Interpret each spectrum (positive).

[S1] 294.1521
104.107	100	C5H14NO+
276.143	83	C12H22NO6+ loss of H2O
230.138	54	C11H20NO4+ loss of CH2O2 + H2O
86.096	47	C5H12N+
258.133	42	C12H20NO5+ loss of 2 H2O
236.992	29
159.028	29
132.102	23	C6H14NO2+
116.071	23	C5H10NO2+
169.095	19
70.065	19	C4H8N+
259.130	17
277.145	16
84.081	15	C5H10N+
147.113	13
148.004	13
88.039	12	C3H6NO2+
248.149	12	C11H22NO5+ loss of CH2O2
210.112	11	C11H16NO3+ loss of CH8O4
212.128	11	C11H18NO3+ loss of CH6O4
144.102	11	C7H14NO2+
127.039	10	C6H7O3+
Best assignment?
C12H24NO7+; most likely C12H23NO7 as [M+H]+. No structure assigned. This scan alone may not settle the call. Estimated probability 0.90. Retention 0.3 min.
Possible structures for C12H23NO7 [M+H]+ (probability): CC(C)CC(NC(C=O)C(O)C(O)C(O)CO)C(=O)O (0.06); CC(C)CC(NCC(=O)C(O)C(O)C(O)CO)C(=O)O (0.04); other (0.90)

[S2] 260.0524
86.096	100	C5H12N+
260.052	99	C8H15KNO6+ (precursor)
84.081	28	C5H10N+
129.102	24
130.086	21	C6H12NO2+
147.113	21
148.060	13	C5H10NO4+
72.081	12	C4H10N+
130.050	11	C5H8NO3+
147.076	11
232.060	8
216.123	7
84.044	7	C4H6NO+
150.014	6
244.121	5
143.118	5
70.065	5	C4H8N+
144.102	4
85.029	4	C4H5O2+
69.071	4
140.070	4
100.077	4
Annotation?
Best ion formula, uncertain: C8H15KNO6+. Another ion of the same compound would help confirm this. Estimated probability 0.59. Retention 0.3 min.

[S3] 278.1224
278.123	100	C11H20NO7+ (precursor)
173.044	35	C7H9O5+
73.029	27	C3H5O2+
155.034	23
219.050	20	C8H11O7+ loss of C3H9N
84.081	20	C5H10N+
128.071	17	C6H10NO2+
60.081	17	C3H10N+
201.039	16	C8H9O6+ loss of C3H11NO
221.018	14
262.128	13
104.107	13	C5H14NO+
113.023	11	C5H5O3+
130.086	10	C6H12NO2+
225.123	9
129.018	9	C5H5O4+
216.123	7	C10H18NO4+ loss of CH2O3
244.117	6
157.049	6	C7H9O4+
81.034	6	C5H5O+
183.029	5	C8H7O5+ loss of C3H13NO2
86.096	5	C5H12N+
Which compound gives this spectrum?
Best ion formula, uncertain: C11H20NO7+. Estimated probability 0.88. Retention 0.3 min.
Possible structures for C11H20NO7 [M]+ (probability): C[N+](C)(C)CCOC(=O)CC(O)(CC(=O)O)C(=O)O (0.30); C[N+](C)(C)CCOC(=O)C(O)(CC(=O)O)CC(=O)O (0.11); C[N+](C)(C)CCOC(=O)CC(C(=O)O)C(O)C(=O)O (0.11); C[N+](C)(C)CCOC(=O)C(O)C(CC(=O)O)C(=O)O (0.07); other (0.41)

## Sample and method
Organism or sample type: Mus musculus
Instrument: Q-Exactive
Preparation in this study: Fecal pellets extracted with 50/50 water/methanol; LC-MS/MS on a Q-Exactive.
Material: feces
Extract: 50/50 water/methanol
Latitude and longitude as deposited: 32.84 N, 117.26 W
Time: collection 8
Genotype: LDLR knockout
Medium: high-fat diet
Setting: On counter
Dose: 4 weeks
Treatment: room air control
Cage: 11
Dataset: Mouse Fecal Metabolites
